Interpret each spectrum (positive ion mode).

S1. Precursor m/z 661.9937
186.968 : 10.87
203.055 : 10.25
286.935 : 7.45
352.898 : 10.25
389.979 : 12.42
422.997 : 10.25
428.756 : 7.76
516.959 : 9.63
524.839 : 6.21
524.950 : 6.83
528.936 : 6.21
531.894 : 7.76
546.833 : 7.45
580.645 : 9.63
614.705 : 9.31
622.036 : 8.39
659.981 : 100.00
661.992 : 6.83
Likely inorganic or metal-containing ion. Observed at 0.6 min.

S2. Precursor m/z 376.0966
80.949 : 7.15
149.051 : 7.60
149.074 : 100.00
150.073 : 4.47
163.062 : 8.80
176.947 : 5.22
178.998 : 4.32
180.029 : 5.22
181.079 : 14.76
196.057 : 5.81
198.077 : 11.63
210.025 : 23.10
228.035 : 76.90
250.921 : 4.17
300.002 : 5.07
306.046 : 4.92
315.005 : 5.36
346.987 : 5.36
Ion formula probably C17H18N3O5S+. This scan alone may not settle the call. Observed at 2.6 min.

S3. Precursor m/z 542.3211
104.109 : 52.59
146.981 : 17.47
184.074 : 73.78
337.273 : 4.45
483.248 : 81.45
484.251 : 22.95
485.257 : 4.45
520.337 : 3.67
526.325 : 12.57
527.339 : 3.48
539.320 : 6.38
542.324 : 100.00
The ion is C26H50NNaO7P+. Another ion of the same compound would help confirm this. Observed at 4.2 min.

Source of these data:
Species: Homo sapiens
Acquired on: maXis
Preparation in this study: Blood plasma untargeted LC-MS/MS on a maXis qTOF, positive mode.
Sample: time: 360 min after dosing; material: blood plasma; treatment: probe drugs (omeprazole, dextromethorphan, caffeine, midazolam); clinical group: after antibiotics
Project: INN - Drug Metabolism Blood
Tags: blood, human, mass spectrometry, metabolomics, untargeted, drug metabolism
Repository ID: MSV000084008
